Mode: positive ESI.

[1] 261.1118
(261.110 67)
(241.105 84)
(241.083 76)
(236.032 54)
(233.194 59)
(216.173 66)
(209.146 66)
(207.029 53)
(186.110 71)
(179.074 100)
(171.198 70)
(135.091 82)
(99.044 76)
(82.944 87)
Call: Tentative composition C13H18NaO4+. Another ion of the same compound would help confirm this. Some main peaks are unassigned, so the spectrum may be mixed. It comes off at 5.2 min.

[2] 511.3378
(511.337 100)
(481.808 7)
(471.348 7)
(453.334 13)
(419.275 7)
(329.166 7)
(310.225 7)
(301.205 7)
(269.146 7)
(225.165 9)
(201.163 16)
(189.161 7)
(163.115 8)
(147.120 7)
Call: Tentative composition C30H48NaO5+. Another ion of the same compound would help confirm this. It comes off at 5.2 min.

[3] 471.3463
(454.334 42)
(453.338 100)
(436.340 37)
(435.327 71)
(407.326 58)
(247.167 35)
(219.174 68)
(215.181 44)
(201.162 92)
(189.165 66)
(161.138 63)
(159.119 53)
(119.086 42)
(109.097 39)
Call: Composition C30H47O4+; not identified further. Some main peaks are unassigned, so the spectrum may be mixed. It comes off at 5.2 min.

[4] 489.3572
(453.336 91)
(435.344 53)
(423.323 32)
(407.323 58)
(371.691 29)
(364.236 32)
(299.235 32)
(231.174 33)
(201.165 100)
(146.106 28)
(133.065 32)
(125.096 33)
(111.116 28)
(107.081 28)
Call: Main product ions: 453.336 C30H45O3+, 435.344 C27H47O4+, 231.174 C16H23O+, 201.165 C15H21+, 133.065 C9H9O+, 125.096 C8H13O+. Composition C30H49O5+; not identified further. Some main peaks are unassigned, so the spectrum may be mixed. It comes off at 5.3 min.

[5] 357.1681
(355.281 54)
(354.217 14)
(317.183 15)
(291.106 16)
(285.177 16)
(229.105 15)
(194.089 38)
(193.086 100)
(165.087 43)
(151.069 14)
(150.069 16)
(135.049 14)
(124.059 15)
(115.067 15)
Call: Tentative composition C21H25O5+. This scan alone may not settle the call. Some main peaks are unassigned, so the spectrum may be mixed. It comes off at 5.3 min.

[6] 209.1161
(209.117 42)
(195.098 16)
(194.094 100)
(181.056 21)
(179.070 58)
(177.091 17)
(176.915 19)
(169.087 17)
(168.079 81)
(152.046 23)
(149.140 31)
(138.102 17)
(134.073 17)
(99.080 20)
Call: Tentative composition C12H17O3+. This scan alone may not settle the call. It comes off at 5.6 min.

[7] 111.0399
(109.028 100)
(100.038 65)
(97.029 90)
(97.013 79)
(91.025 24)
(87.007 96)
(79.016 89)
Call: Unknown. It comes off at 5.6 min.

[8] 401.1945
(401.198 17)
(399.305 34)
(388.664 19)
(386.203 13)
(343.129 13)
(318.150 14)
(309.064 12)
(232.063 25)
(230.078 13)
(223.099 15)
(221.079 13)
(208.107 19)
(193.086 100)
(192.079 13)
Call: Tentative composition C23H29O6+. This scan alone may not settle the call. It comes off at 5.8 min.

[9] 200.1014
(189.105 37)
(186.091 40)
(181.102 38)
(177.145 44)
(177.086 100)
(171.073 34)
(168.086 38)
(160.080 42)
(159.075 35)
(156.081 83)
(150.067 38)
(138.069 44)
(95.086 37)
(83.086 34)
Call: Unassigned. It comes off at 5.8 min.

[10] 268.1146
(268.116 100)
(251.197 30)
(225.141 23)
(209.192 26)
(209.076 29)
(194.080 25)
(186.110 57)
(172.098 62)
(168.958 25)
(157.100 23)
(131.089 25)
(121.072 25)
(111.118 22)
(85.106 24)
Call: Unassigned. It comes off at 5.8 min.

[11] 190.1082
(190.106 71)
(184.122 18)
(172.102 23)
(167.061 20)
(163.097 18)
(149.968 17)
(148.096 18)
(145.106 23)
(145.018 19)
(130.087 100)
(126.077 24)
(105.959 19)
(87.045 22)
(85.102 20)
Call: Tentative composition C8H16NO4+. It comes off at 5.8 min.

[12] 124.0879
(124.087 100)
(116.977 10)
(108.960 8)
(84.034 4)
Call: Tentative composition C6H10N3+. This scan alone may not settle the call. It comes off at 5.9 min.

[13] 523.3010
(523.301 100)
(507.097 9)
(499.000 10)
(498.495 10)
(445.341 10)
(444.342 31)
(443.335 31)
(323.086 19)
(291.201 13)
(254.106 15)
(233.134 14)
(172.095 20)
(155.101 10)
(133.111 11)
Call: Tentative composition C23H49NaO9P+. This scan alone may not settle the call. It comes off at 6.0 min.

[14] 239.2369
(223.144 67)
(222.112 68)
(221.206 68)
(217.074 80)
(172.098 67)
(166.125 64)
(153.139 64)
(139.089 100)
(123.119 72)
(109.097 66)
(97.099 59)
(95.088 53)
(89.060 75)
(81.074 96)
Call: Unassigned. It comes off at 6.0 min.

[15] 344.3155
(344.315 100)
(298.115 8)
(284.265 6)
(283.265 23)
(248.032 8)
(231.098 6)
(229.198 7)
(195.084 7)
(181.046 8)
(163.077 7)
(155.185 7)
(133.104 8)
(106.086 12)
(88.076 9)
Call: Fragment formulas: 283.265 C18H35O2+, 106.086 C4H12NO2+, 88.076 C4H10NO+. Tentative composition C20H42NO3+. It comes off at 6.1 min.

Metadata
Organism or sample type: Homo sapiens
Mass spectrometer: maXis
Preparation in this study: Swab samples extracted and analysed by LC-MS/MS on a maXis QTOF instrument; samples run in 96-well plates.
This injection: material: skin of right hand
Data set: Amazon skin and environmental samples
Accession: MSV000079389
